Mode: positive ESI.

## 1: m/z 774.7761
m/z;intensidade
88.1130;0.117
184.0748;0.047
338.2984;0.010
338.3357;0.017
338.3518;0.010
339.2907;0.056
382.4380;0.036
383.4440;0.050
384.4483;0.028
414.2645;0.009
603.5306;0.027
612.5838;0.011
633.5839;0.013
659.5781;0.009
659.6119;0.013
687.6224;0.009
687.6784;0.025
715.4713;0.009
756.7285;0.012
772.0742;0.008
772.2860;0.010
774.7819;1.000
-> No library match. Formula: undetermined. Low-mass fragments fit 88.1130 C5H14N+. RT = 9.4 min

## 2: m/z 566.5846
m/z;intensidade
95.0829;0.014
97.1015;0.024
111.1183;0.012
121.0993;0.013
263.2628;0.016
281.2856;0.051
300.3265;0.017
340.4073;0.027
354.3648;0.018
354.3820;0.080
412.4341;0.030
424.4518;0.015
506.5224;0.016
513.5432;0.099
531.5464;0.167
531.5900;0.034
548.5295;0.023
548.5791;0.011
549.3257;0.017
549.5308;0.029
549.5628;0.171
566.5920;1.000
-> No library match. Formula: undetermined. Neutral losses: H2O + NH3 to 531.5464. Low-mass fragments fit 97.1015 C7H13+. RT = 9.8 min

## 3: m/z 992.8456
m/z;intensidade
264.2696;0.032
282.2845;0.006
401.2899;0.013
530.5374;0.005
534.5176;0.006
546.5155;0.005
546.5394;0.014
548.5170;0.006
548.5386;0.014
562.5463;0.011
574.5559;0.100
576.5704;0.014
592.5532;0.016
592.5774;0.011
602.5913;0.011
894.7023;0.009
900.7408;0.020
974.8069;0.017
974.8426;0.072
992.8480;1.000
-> Probably HexCer 54:3;O3, C60H113NO9, as [M+H]+. RT = 9.4 min

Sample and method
Species: Mus musculus
Run details: treatment: high-fat diet; material: dorsal root ganglia; time: 24 weeks of age; strain: C57BL/6
Data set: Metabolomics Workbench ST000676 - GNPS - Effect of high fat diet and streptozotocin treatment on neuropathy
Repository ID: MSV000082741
